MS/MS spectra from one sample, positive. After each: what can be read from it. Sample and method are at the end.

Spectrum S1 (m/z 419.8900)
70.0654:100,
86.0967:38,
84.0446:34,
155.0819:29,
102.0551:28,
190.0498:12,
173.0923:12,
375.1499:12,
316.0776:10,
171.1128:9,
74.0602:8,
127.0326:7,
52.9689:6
Fragments with one fitting formula: 173.0923 C7H13N2O3+, 171.1128 C8H15N2O2+, 155.0819 C7H11N2O2+, 102.0551 C4H8NO2+, 86.0967 C5H12N+, 84.0446 C4H6NO+, 74.0602 C3H8NO+, 70.0654 C4H8N+. Formula: undetermined. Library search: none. Retention 34 s.

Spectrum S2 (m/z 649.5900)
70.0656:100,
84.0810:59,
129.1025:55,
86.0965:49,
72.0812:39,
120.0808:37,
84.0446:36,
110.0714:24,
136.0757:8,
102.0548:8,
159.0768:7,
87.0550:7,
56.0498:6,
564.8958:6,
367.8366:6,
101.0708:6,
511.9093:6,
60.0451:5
Fragments with one fitting formula: 159.0768 C6H11N2O3+, 136.0757 C8H10NO+, 129.1025 C6H13N2O+, 120.0808 C8H10N+, 110.0714 C5H8N3+, 102.0548 C4H8NO2+, 101.0708 C4H9N2O+, 87.0550 C3H7N2O+, 86.0965 C5H12N+, 84.0810 C5H10N+, 84.0446 C4H6NO+, 72.0812 C4H10N+, 70.0656 C4H8N+, 56.0498 C3H6N+. Candidate ion formulas, none certain: C40H77N2O4+ (score 0.12, explains 85%). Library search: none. Retention 206 s.

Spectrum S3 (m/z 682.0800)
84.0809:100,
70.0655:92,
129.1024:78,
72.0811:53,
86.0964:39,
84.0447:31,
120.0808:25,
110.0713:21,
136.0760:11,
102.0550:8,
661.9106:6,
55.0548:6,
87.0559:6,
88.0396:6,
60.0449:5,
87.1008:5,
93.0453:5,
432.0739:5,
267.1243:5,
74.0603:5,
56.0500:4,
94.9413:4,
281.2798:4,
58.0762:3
Fragments with one fitting formula: 136.0760 C8H10NO+, 129.1024 C6H13N2O+, 120.0808 C8H10N+, 110.0713 C5H8N3+, 102.0550 C4H8NO2+, 88.0396 C3H6NO2+, 87.0559 C3H7N2O+, 86.0964 C5H12N+, 84.0809 C5H10N+, 84.0447 C4H6NO+, 72.0811 C4H10N+, 70.0655 C4H8N+, 60.0449 C2H6NO+, 55.0548 C4H7+. Formula: undetermined. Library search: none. Retention 206 s.

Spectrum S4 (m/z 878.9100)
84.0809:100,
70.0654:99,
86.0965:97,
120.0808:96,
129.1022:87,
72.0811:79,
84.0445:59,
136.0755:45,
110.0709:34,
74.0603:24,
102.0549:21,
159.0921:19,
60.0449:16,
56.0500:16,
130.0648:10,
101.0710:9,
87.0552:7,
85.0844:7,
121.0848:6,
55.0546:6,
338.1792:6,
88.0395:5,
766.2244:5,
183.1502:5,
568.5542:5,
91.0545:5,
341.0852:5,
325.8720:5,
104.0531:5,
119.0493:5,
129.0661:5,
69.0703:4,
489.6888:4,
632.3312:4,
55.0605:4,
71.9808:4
Fragments with one fitting formula: 159.0921 C10H11N2+, 130.0648 C9H8N+, 129.1022 C6H13N2O+, 120.0808 C8H10N+, 110.0709 C5H8N3+, 102.0549 C4H8NO2+, 101.0710 C4H9N2O+, 88.0395 C3H6NO2+, 87.0552 C3H7N2O+, 86.0965 C5H12N+, 84.0809 C5H10N+, 84.0445 C4H6NO+, 74.0603 C3H8NO+, 72.0811 C4H10N+, 70.0654 C4H8N+, 60.0449 C2H6NO+, 56.0500 C3H6N+, 55.0546 C4H7+. Formula: undetermined. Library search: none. Retention 237 s.

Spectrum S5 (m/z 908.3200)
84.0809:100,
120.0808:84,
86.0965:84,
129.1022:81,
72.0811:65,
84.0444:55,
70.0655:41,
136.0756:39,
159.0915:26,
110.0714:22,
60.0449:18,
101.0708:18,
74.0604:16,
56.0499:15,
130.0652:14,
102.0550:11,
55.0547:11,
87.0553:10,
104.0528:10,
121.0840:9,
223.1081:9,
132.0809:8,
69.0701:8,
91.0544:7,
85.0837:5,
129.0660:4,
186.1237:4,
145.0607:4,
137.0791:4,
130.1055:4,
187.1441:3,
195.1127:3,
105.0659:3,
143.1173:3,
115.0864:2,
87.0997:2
Fragments with one fitting formula: 159.0915 C10H11N2+, 136.0756 C8H10NO+, 132.0809 C9H10N+, 130.0652 C9H8N+, 129.1022 C6H13N2O+, 120.0808 C8H10N+, 110.0714 C5H8N3+, 102.0550 C4H8NO2+, 101.0708 C4H9N2O+, 91.0544 C7H7+, 87.0553 C3H7N2O+, 86.0965 C5H12N+, 84.0809 C5H10N+, 84.0444 C4H6NO+, 74.0604 C3H8NO+, 72.0811 C4H10N+, 70.0655 C4H8N+, 69.0701 C5H9+, 60.0449 C2H6NO+, 56.0499 C3H6N+, 55.0547 C4H7+. Formula: undetermined. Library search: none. Retention 238 s.

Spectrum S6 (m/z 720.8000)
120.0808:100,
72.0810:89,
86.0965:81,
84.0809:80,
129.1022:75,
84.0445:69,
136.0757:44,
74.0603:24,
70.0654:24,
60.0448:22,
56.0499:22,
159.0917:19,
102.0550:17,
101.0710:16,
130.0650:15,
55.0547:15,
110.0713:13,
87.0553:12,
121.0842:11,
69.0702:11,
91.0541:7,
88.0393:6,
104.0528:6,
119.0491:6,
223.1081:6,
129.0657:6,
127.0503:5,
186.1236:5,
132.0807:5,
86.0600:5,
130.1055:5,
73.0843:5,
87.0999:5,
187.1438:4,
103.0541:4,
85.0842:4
Fragments with one fitting formula: 159.0917 C10H11N2+, 136.0757 C8H10NO+, 130.0650 C9H8N+, 129.1022 C6H13N2O+, 129.0657 C5H9N2O2+, 127.0503 C5H7N2O2+, 120.0808 C8H10N+, 110.0713 C5H8N3+, 102.0550 C4H8NO2+, 101.0710 C4H9N2O+, 91.0541 C7H7+, 88.0393 C3H6NO2+, 87.0553 C3H7N2O+, 86.0965 C5H12N+, 84.0809 C5H10N+, 84.0445 C4H6NO+, 74.0603 C3H8NO+, 72.0810 C4H10N+, 70.0654 C4H8N+, 69.0702 C5H9+, 60.0448 C2H6NO+, 56.0499 C3H6N+, 55.0547 C4H7+. Formula: undetermined. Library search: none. Retention 240 s.

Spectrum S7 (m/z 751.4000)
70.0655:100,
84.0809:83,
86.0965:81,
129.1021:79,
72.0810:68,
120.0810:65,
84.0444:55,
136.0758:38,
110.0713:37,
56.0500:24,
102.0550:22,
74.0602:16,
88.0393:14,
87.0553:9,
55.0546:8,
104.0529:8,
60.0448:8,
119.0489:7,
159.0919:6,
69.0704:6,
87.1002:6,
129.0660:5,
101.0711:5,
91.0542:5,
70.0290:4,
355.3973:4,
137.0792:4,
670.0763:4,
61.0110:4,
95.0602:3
Tentative composition C37H56N6NaO9+. This ion alone may not settle the call. Retention 241 s.
Peaks:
- 55.0546: C4H7+
- 56.0500: C3H6N+
- 60.0448: C2H6NO+
- 69.0704: C5H9+
- 70.0290: C3H4NO+
- 70.0655: C4H8N+
- 72.0810: C4H10N+
- 74.0602: C3H8NO+
- 84.0444: C4H6NO+
- 84.0809: C5H10N+
- 86.0965: C5H12N+
- 87.0553: C3H7N2O+
- 88.0393: C3H6NO2+
- 91.0542: C7H7+
- 101.0711: C4H9N2O+
- 102.0550: C4H8NO2+
- 110.0713: C5H8N3+
- 119.0489: C8H7O+
- 120.0810: C8H10N+
- 129.0660: C5H9N2O2+
- 129.1021: C6H13N2O+
- 136.0758: C8H10NO+
- 159.0919: C10H11N2+

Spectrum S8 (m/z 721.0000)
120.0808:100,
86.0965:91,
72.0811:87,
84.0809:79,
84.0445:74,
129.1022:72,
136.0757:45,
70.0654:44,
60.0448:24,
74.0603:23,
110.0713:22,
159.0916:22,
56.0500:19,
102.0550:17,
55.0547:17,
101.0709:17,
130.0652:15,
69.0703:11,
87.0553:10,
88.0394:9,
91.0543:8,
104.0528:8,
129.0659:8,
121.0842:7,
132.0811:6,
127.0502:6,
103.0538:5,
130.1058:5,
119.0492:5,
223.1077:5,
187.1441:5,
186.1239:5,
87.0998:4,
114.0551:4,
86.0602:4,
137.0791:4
Fragments with one fitting formula: 159.0916 C10H11N2+, 136.0757 C8H10NO+, 132.0811 C9H10N+, 130.0652 C9H8N+, 129.1022 C6H13N2O+, 129.0659 C5H9N2O2+, 127.0502 C5H7N2O2+, 120.0808 C8H10N+, 110.0713 C5H8N3+, 103.0538 C8H7+, 102.0550 C4H8NO2+, 101.0709 C4H9N2O+, 91.0543 C7H7+, 88.0394 C3H6NO2+, 87.0553 C3H7N2O+, 86.0965 C5H12N+, 84.0809 C5H10N+, 84.0445 C4H6NO+, 74.0603 C3H8NO+, 72.0811 C4H10N+, 70.0654 C4H8N+, 69.0703 C5H9+, 60.0448 C2H6NO+, 56.0500 C3H6N+, 55.0547 C4H7+. Formula: undetermined. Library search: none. Retention 243 s.

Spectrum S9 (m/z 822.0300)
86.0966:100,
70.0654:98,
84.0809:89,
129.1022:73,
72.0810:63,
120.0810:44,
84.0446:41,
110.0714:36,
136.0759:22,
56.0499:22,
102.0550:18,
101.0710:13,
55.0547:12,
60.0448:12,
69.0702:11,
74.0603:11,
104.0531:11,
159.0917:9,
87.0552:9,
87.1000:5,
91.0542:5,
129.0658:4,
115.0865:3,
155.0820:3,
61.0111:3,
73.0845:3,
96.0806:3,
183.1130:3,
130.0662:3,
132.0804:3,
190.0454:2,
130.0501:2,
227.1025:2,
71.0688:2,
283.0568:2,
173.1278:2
Fragments with one fitting formula: 159.0917 C10H11N2+, 136.0759 C8H10NO+, 129.1022 C6H13N2O+, 120.0810 C8H10N+, 110.0714 C5H8N3+, 102.0550 C4H8NO2+, 101.0710 C4H9N2O+, 91.0542 C7H7+, 87.0552 C3H7N2O+, 86.0966 C5H12N+, 84.0809 C5H10N+, 84.0446 C4H6NO+, 74.0603 C3H8NO+, 72.0810 C4H10N+, 70.0654 C4H8N+, 69.0702 C5H9+, 60.0448 C2H6NO+, 56.0499 C3H6N+, 55.0547 C4H7+. Formula: undetermined. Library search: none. Retention 246 s.

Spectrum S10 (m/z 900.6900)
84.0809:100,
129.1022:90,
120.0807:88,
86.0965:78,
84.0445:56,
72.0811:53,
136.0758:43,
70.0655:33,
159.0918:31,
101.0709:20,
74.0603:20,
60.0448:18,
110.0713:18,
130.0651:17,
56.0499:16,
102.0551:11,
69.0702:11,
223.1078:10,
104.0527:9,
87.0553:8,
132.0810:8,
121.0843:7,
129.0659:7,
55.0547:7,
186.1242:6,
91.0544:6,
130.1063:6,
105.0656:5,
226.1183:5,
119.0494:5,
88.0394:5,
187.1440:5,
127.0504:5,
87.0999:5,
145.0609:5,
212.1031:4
Fragments with one fitting formula: 159.0918 C10H11N2+, 136.0758 C8H10NO+, 132.0810 C9H10N+, 130.0651 C9H8N+, 129.1022 C6H13N2O+, 129.0659 C5H9N2O2+, 120.0807 C8H10N+, 110.0713 C5H8N3+, 105.0656 C3H9N2O2+, 102.0551 C4H8NO2+, 101.0709 C4H9N2O+, 91.0544 C7H7+, 87.0553 C3H7N2O+, 86.0965 C5H12N+, 84.0809 C5H10N+, 84.0445 C4H6NO+, 74.0603 C3H8NO+, 72.0811 C4H10N+, 70.0655 C4H8N+, 69.0702 C5H9+, 60.0448 C2H6NO+, 56.0499 C3H6N+, 55.0547 C4H7+. Formula: undetermined. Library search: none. Retention 247 s.

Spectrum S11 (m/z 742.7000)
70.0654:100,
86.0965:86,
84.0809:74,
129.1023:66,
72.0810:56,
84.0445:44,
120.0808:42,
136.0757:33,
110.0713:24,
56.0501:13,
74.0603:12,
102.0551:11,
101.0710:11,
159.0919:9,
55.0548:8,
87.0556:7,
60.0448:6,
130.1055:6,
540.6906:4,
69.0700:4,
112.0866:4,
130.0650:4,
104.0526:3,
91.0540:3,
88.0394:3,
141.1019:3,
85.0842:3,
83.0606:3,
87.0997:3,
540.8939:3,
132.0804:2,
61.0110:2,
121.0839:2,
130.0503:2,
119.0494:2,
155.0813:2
Fragments with one fitting formula: 159.0919 C10H11N2+, 136.0757 C8H10NO+, 129.1023 C6H13N2O+, 120.0808 C8H10N+, 110.0713 C5H8N3+, 102.0551 C4H8NO2+, 101.0710 C4H9N2O+, 87.0556 C3H7N2O+, 86.0965 C5H12N+, 84.0809 C5H10N+, 84.0445 C4H6NO+, 74.0603 C3H8NO+, 72.0810 C4H10N+, 70.0654 C4H8N+, 60.0448 C2H6NO+, 56.0501 C3H6N+, 55.0548 C4H7+. Candidate ion formulas, none certain: C44H92N3O5+ (score 0.10, explains 96%). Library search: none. Retention 253 s.

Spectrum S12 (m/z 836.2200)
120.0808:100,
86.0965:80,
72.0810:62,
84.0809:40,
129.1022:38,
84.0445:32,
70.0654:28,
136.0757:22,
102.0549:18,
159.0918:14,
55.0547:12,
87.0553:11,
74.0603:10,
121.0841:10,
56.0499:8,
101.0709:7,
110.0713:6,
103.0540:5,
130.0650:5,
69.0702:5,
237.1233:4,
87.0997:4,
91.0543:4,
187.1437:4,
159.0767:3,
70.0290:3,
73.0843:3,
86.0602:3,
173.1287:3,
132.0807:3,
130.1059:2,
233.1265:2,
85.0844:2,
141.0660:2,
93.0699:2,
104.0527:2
Fragments with one fitting formula: 159.0918 C10H11N2+, 136.0757 C8H10NO+, 129.1022 C6H13N2O+, 120.0808 C8H10N+, 110.0713 C5H8N3+, 103.0540 C8H7+, 102.0549 C4H8NO2+, 101.0709 C4H9N2O+, 87.0553 C3H7N2O+, 86.0965 C5H12N+, 84.0809 C5H10N+, 84.0445 C4H6NO+, 74.0603 C3H8NO+, 72.0810 C4H10N+, 70.0654 C4H8N+, 56.0499 C3H6N+, 55.0547 C4H7+. Formula: undetermined. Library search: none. Retention 256 s.

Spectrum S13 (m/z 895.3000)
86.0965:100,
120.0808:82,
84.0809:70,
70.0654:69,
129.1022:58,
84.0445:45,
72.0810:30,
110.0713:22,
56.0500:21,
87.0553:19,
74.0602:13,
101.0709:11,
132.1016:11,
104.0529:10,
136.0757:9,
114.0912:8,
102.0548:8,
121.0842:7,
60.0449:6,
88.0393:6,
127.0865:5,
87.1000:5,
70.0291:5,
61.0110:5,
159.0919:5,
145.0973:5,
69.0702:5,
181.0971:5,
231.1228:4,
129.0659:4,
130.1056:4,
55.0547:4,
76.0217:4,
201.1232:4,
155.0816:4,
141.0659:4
Fragments with one fitting formula: 136.0757 C8H10NO+, 129.1022 C6H13N2O+, 127.0865 C6H11N2O+, 120.0808 C8H10N+, 114.0912 C6H12NO+, 110.0713 C5H8N3+, 102.0548 C4H8NO2+, 101.0709 C4H9N2O+, 88.0393 C3H6NO2+, 87.0553 C3H7N2O+, 86.0965 C5H12N+, 84.0809 C5H10N+, 84.0445 C4H6NO+, 74.0602 C3H8NO+, 72.0810 C4H10N+, 70.0654 C4H8N+, 70.0291 C3H4NO+, 60.0449 C2H6NO+, 56.0500 C3H6N+. Formula: undetermined. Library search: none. Retention 259 s.

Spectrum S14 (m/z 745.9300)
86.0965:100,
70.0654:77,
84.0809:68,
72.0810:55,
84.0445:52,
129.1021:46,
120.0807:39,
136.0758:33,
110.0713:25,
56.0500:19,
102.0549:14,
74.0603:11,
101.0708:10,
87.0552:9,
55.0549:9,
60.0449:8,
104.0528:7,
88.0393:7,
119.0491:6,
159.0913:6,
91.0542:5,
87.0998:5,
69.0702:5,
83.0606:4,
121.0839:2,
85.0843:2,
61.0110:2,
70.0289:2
Fragments with one fitting formula: 159.0913 C10H11N2+, 136.0758 C8H10NO+, 129.1021 C6H13N2O+, 120.0807 C8H10N+, 110.0713 C5H8N3+, 102.0549 C4H8NO2+, 101.0708 C4H9N2O+, 91.0542 C7H7+, 88.0393 C3H6NO2+, 87.0552 C3H7N2O+, 86.0965 C5H12N+, 84.0809 C5H10N+, 84.0445 C4H6NO+, 74.0603 C3H8NO+, 72.0810 C4H10N+, 70.0654 C4H8N+, 60.0449 C2H6NO+, 56.0500 C3H6N+, 55.0549 C4H7+. Formula: undetermined. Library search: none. Retention 274 s.

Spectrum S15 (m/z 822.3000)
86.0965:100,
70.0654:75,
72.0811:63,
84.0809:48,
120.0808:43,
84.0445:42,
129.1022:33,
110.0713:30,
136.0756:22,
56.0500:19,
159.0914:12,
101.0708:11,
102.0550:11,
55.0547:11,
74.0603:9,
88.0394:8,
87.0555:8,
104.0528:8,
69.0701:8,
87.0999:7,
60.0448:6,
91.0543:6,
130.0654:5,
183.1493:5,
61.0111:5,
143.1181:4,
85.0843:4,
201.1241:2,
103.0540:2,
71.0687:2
Fragments with one fitting formula: 159.0914 C10H11N2+, 136.0756 C8H10NO+, 130.0654 C9H8N+, 129.1022 C6H13N2O+, 120.0808 C8H10N+, 110.0713 C5H8N3+, 102.0550 C4H8NO2+, 101.0708 C4H9N2O+, 91.0543 C7H7+, 88.0394 C3H6NO2+, 87.0555 C3H7N2O+, 86.0965 C5H12N+, 84.0809 C5H10N+, 84.0445 C4H6NO+, 74.0603 C3H8NO+, 72.0811 C4H10N+, 70.0654 C4H8N+, 69.0701 C5H9+, 60.0448 C2H6NO+, 56.0500 C3H6N+, 55.0547 C4H7+. Formula: undetermined. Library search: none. Retention 304 s.

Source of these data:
Sample origin: Mus musculus
MS platform: Q Exactive
Preparation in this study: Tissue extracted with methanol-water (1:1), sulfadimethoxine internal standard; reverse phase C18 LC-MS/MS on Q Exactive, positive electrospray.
Material: ileum
Method: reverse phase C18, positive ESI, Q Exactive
Extract: methanol-water (1:1)
Dataset: ABX 3D Mouse Plates 1-16
Accession: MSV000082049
